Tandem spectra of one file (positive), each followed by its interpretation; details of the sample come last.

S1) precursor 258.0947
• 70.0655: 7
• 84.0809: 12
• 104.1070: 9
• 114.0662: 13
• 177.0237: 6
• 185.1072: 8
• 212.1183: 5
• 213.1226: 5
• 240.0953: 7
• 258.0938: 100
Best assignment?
Composition C9H17NNaO6+; not identified further. This ion alone may not settle the call. Observed at 0.3 min.

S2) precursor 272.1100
• 70.0655: 23 C4H8N+
• 84.0809: 21 C5H10N+
• 114.0661: 35
• 116.0706: 10
• 182.0812: 12 C9H12NO3+
• 208.0959: 12
• 224.0919: 8
• 254.1007: 21 C10H17NNaO5+
• 255.1061: 8
• 272.1113: 100 C10H19NNaO6+ precursor
Which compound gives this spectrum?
Tentative composition C10H19NNaO6+. This ion alone may not settle the call. Confidence 0.87. Observed at 0.4 min.

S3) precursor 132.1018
• 61.0111: 3
• 69.0702: 4
• 86.0601: 4 C4H8NO+
• 86.0964: 100 C5H12N+
• 87.0262: 6
• 87.0997: 3
• 112.0214: 6
• 113.0292: 3
• 123.0790: 11
• 132.1018: 11 C6H14NO2+ precursor
Identity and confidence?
[M+H]+ of C6H13NO2; a weak lead is Leucine, CC(C)CC(N)C(=O)O or something close to it. Likely class: Carboxylic acids and derivatives. Confidence 0.61. Observed at 0.4 min.
Possible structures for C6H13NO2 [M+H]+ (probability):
Leucine, CC(C)CC(N)C(=O)O (61%)
Isoleucine, CCC(C)C(N)C(=O)O (8%)
none of these (31%)

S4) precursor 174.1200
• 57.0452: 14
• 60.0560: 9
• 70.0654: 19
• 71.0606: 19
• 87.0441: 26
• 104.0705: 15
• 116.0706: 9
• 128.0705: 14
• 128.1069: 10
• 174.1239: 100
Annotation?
Unknown. Observed at 0.4 min.

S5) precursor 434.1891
• 70.0654: 9 C4H8N+
• 72.0810: 24 C4H10N+
• 127.0865: 20 C6H11N2O+
• 169.0971: 50 C8H13N2O2+
• 201.0691: 29
• 272.1421: 6 C12H22N3O2S+
• 306.1297: 6 C12H24N3O2S2+
• 323.1567: 14 C12H27N4O2S2+
• 416.1790: 8 C17H30N5O3S2+
• 434.1887: 100 C17H32N5O4S2+ precursor
Annotation?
Ion C17H32N5O4S2+, likely [M+H]+ of C17H31N5O4S2; structure open. Likely class: Carboxylic acids and derivatives. Confidence 0.87. Observed at 0.4 min.

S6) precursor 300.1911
• 84.0809: 10 C5H10N+
• 86.0966: 3 C5H12N+
• 114.0662: 6 C4H8N3O+
• 126.0915: 3 C7H12NO+
• 144.1018: 3 C7H14NO2+
• 157.0973: 6 C7H13N2O2+
• 171.1126: 5 C8H15N2O2+
• 237.1596: 11 C13H21N2O2+
• 255.1701: 57 C13H23N2O3+
• 300.1912: 100 C14H26N3O4+ precursor
What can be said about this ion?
Tentative composition C14H26N3O4+. A better scan would help confirm this. Confidence 0.68. Observed at 0.4 min.

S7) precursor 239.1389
• 58.0656: 57 C3H8N+
• 84.0809: 6 C5H10N+
• 101.0597: 4 C5H9O2+
• 102.0913: 100 C5H12NO+
• 140.0341: 11 C6H6NO3+
• 150.0549: 14 C8H8NO2+
• 179.0560: 3
• 194.0809: 8 C10H12NO3+
• 224.0903: 5
• 239.1387: 23 C12H19N2O3+ precursor
Best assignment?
Ion C12H19N2O3+, likely [M+H]+ of C12H18N2O3; structure open. A better scan would help confirm this. Confidence 0.84. Observed at 0.4 min.

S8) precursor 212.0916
• 70.0654: 23 C4H8N+
• 84.0808: 18 C5H10N+
• 87.0440: 46 C4H7O2+
• 108.0442: 26 C6H6NO+
• 112.0392: 15 C5H6NO2+
• 126.0549: 44 C6H8NO2+
• 166.0856: 14 C9H12NO2+
• 166.0976: 54
• 194.0799: 61
• 212.0910: 100 C10H14NO4+ precursor
Identity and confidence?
Ion C10H14NO4+, likely [M+H]+ of C10H13NO4; structure open. Confidence 0.78. Observed at 0.4 min.
Possible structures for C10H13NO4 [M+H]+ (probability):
4-[2-formyl-5-(hydroxymethyl)pyrrol-1-yl]butanoic acid, O=Cc1ccc(CO)n1CCCC(=O)O (14%)
none of these (86%)

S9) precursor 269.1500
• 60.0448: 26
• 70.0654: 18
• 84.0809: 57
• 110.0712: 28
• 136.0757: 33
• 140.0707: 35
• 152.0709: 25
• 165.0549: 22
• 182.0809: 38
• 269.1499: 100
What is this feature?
Candidate ion formulas, none certain: C13H21N2O4+ (score 0.73, explains 75%). If right, neutral C13H20N2O4, [M+H]+. Under C13H21N2O4+: fragment formulas: 182.0809 C9H12NO3+, 165.0549 C9H9O3+, 152.0709 C8H10NO2+, 140.0707 C7H10NO2+, 136.0757 C8H10NO+, 84.0809 C5H10N+, 70.0654 C4H8N+, 60.0448 C2H6NO+. Observed at 0.4 min.

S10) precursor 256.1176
• 70.0655: 16 C4H8N+
• 84.0808: 23 C5H10N+
• 87.0442: 28 C4H7O2+
• 114.0663: 18
• 170.0811: 16 C8H12NO3+
• 196.0714: 22
• 212.1032: 16
• 238.0703: 13
• 238.1082: 18 C12H16NO4+
• 256.1194: 100 C12H18NO5+ precursor
Annotation?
Ion C12H18NO5+, likely [M+H]+ of C12H17NO5; structure open. A better scan would help confirm this. Confidence 0.71. Observed at 0.4 min.

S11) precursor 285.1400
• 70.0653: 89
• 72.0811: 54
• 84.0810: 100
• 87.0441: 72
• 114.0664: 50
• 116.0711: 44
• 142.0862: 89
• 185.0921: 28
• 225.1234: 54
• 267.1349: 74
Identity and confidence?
Small ions: 116.0711 C5H10NO2+, 114.0664 C4H8N3O+, 84.0810 C5H10N+, 72.0811 C4H10N+, 70.0653 C4H8N+. Possible markers: 84.0810 (lysine or pipecolate immonium), 70.0653 (proline immonium). Observed at 0.4 min.

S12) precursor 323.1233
• 58.0657: 4 C3H8N+
• 60.0561: 100
• 70.0655: 15 C4H8N+
• 84.0809: 31 C5H10N+
• 127.0865: 40 C6H11N2O+
• 130.0863: 14 C6H12NO2+
• 194.1178: 12 C11H16NO2+
• 264.1335: 22
• 305.1124: 46 C15H17N2O5+
• 323.1239: 80 C15H19N2O6+ precursor
Identity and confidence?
Tentative composition C15H19N2O6+. A better scan would help confirm this. Confidence 0.75. Observed at 0.4 min.

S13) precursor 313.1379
• 70.0654: 19 C4H8N+
• 84.0810: 23 C5H10N+
• 87.0442: 22 C4H7O2+
• 101.0595: 5 C5H9O2+
• 141.0654: 13 C6H9N2O2+
• 213.1228: 11 C10H17N2O3+
• 227.1024: 67 C10H15N2O4+
• 251.1523: 5
• 295.1309: 11
• 313.1397: 100 C14H21N2O6+ precursor
Which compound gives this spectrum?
Tentative composition C14H21N2O6+. Confidence 0.64. Observed at 0.4 min.

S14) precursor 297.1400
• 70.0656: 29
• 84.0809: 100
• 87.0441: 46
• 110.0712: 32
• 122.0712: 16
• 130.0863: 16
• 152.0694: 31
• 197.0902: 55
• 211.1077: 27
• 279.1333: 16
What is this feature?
Small ions: 130.0863 C6H12NO2+, 87.0441 C4H7O2+, 84.0809 C5H10N+, 70.0656 C4H8N+. Possible markers: 84.0809 (lysine or pipecolate immonium), 70.0656 (proline immonium). Observed at 0.4 min.

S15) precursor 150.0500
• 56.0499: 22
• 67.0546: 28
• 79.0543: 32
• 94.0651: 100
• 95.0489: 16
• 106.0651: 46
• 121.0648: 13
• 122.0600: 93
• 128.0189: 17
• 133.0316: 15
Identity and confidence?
Small ions: 79.0543 C6H7+. Observed at 0.4 min.

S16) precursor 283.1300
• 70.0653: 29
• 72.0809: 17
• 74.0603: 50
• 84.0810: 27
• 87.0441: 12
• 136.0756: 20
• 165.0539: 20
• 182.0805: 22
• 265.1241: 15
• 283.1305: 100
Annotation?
Small ions: 136.0756 C8H10NO+, 87.0441 C4H7O2+, 84.0810 C5H10N+, 74.0603 C3H8NO+, 72.0809 C4H10N+, 70.0653 C4H8N+. Possible markers: 136.0756 (tyrosine immonium), 84.0810 (lysine or pipecolate immonium), 70.0653 (proline immonium). Observed at 0.4 min.

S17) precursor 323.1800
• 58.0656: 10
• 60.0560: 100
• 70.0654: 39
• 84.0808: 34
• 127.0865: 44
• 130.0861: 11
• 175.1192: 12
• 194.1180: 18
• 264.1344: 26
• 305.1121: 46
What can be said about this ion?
Small ions: 130.0861 C6H12NO2+, 127.0865 C6H11N2O+, 84.0808 C5H10N+, 70.0654 C4H8N+, 58.0656 C3H8N+. Possible markers: 84.0808 (lysine or pipecolate immonium), 70.0654 (proline immonium). Observed at 0.4 min.

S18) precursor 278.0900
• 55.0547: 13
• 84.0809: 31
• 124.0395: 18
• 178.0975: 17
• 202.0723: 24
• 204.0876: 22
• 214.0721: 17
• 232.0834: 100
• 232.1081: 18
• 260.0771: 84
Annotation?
Small ions: 124.0395 C6H6NO2+, 84.0809 C5H10N+, 55.0547 C4H7+. Possible markers: 84.0809 (lysine or pipecolate immonium). Observed at 0.4 min.

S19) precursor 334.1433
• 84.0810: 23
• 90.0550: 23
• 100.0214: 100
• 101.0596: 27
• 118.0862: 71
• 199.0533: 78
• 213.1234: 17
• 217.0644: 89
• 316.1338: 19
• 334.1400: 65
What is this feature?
Candidate ion formulas, none certain: C13H24N3O5S+ (score 0.66, explains 100%). If right, neutral C13H23N3O5S, [M+H]+. Under C13H24N3O5S+: main product ions: 316.1338 C13H22N3O4S+, 217.0644 C8H13N2O3S+, 213.1234 C10H17N2O3+, 199.0533 C8H11N2O2S+, 118.0862 C5H12NO2+, 101.0596 C5H9O2+, 100.0214 C4H6NS+, 90.0550 C3H8NO2+, 84.0810 C5H10N+. Losses from the precursor: H2O to 316.1338. Observed at 0.4 min.

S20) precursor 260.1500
• 84.0808: 89 C5H10N+
• 86.0964: 37 C5H12N+
• 112.0756: 41 C6H10NO+
• 129.1024: 20
• 130.0862: 100 C6H12NO2+
• 144.1019: 17 C7H14NO2+
• 145.0732: 14
• 178.1228: 15 C11H16NO+
• 214.1435: 39 C11H20NO3+
• 260.1517: 42 C12H22NO5+ precursor
Which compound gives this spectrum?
Tentative composition C12H22NO5+. Confidence 0.74. Observed at 0.5 min.

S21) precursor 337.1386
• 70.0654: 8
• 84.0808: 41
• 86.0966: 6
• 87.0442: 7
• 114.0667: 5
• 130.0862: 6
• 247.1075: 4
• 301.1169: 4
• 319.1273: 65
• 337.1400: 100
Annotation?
Tentative composition C16H21N2O6+. This spectrum alone may not be enough to confirm it. Observed at 0.5 min.

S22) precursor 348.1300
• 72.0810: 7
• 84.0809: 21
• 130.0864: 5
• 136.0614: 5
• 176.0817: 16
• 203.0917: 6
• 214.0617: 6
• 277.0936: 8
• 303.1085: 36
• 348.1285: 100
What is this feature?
Candidate ion formulas, none certain: C15H18N5O5+ (score 0.71, explains 87%). If right, neutral C15H17N5O5, [M+H]+. Under C15H18N5O5+: fragments: 303.1085 C14H15N4O4+, 277.0936 C12H13N4O4+, 214.0617 C11H8N3O2+, 176.0817 C9H10N3O+, 136.0614 C5H6N5+, 130.0864 C6H12NO2+, 84.0809 C5H10N+, 72.0810 C4H10N+. Losses from the precursor: CH3NO to 303.1085. Observed at 0.5 min.

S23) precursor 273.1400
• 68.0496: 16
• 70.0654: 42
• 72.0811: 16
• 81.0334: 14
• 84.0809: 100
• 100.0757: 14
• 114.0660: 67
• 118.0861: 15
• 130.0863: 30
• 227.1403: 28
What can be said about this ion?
Small ions: 118.0861 C5H12NO2+, 84.0809 C5H10N+, 72.0811 C4H10N+, 70.0654 C4H8N+, 68.0496 C4H6N+. Possible markers: 84.0809 (lysine or pipecolate immonium), 70.0654 (proline immonium). Observed at 0.5 min.

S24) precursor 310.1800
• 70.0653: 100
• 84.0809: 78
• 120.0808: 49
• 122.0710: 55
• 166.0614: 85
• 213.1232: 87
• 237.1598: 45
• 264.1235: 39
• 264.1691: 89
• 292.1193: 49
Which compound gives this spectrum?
Small ions: 122.0710 C6H8N3+, 120.0808 C8H10N+, 84.0809 C5H10N+, 70.0653 C4H8N+. Possible markers: 120.0808 (phenylalanine immonium), 84.0809 (lysine or pipecolate immonium), 70.0653 (proline immonium). Observed at 0.5 min.

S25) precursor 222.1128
• 70.0653: 12 C4H8N+
• 87.0439: 12 C4H7O2+
• 101.0598: 14 C5H9O2+
• 123.0439: 22 C7H7O2+
• 165.0549: 14 C9H9O3+
• 176.0694: 18
• 176.1107: 13
• 180.0652: 10 C9H10NO3+
• 205.0975: 12
• 222.1125: 100 C12H16NO3+ precursor
What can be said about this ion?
Tentative composition C12H16NO3+. Confidence 0.69. Observed at 0.5 min.
Possible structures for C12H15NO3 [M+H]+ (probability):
2-(cyclopropylamino)-3-(4-hydroxyphenyl)propanoic acid, O=C(O)C(Cc1ccc(O)cc1)NC1CC1 (21%)
3-(4-hydroxyphenyl)-2-(prop-2-enylamino)propanoic acid, C=CCNC(Cc1ccc(O)cc1)C(=O)O (4%)
none of these (75%)

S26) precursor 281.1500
• 70.0654: 12 C4H8N+
• 84.0808: 22 C5H10N+
• 87.0441: 41 C4H7O2+
• 101.0597: 13 C5H9O2+
• 120.0806: 10 C8H10N+
• 123.0791: 8
• 149.1075: 13 C9H13N2+
• 177.1020: 16 C10H13N2O+
• 195.1127: 18 C10H15N2O2+
• 281.1494: 100 C14H21N2O4+ precursor
Which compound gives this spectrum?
Tentative composition C14H21N2O4+. A better scan would help confirm this. Confidence 0.62. Observed at 0.5 min.

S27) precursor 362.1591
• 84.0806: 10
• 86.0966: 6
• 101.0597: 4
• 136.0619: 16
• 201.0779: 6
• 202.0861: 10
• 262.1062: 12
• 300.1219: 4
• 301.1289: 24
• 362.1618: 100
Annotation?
Small ions: 136.0619 C5H6N5+, 101.0597 C5H9O2+, 86.0966 C5H12N+, 84.0806 C5H10N+. Possible markers: 136.0619 (protonated adenine), 86.0966 (leucine or isoleucine immonium), 84.0806 (lysine or pipecolate immonium). Observed at 0.5 min.

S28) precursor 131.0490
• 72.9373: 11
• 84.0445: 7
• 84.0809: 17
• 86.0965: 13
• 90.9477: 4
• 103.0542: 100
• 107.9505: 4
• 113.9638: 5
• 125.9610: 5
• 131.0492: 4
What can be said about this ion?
Losses from the precursor: CO to 103.0542. Small ions: 103.0542 C8H7+, 84.0809 C5H10N+. Possible markers: 84.0809 (lysine or pipecolate immonium). Observed at 0.5 min.

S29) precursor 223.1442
• 55.0547: 24 C4H7+
• 83.0491: 7 C5H7O+
• 84.0807: 6 C5H10N+
• 87.0440: 33 C4H7O2+
• 101.0597: 42 C5H9O2+
• 123.0916: 56 C7H11N2+
• 137.1072: 29 C8H13N2+
• 178.0860: 7 C10H12NO2+
• 205.0974: 10
• 223.1438: 100 C12H19N2O2+ precursor
What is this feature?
Tentative composition C12H19N2O2+. A better scan would help confirm this. Confidence 0.82. Observed at 0.5 min.

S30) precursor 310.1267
• 70.0654: 82 C4H8N+
• 84.0807: 47 C5H10N+
• 135.0553: 42
• 136.0755: 27 C8H10NO+
• 163.0503: 33
• 165.0546: 26 C9H9O3+
• 166.0613: 29
• 181.0605: 58
• 213.1227: 59
• 310.1294: 100 C15H20NO6+ precursor
What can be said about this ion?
Tentative composition C15H20NO6+. A better scan would help confirm this. Confidence 0.69. Observed at 0.5 min.

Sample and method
Species: Mus musculus
Acquired on: Q Exactive
This injection: treatment: heat-killed Mycobacterium vaccae immunization (vs vehicle); method: C18 reverse phase, positive mode, Q Exactive; time: day 48; social defeat: SHC; latitude and longitude as deposited: 40.10 N, 107.25 W; strain: C57BL/6N; material: feces; setting: chronic disruption of rhythms
Project: ONR Primary - Stool
Tags: GNPS, stool, sleep, metabolomics
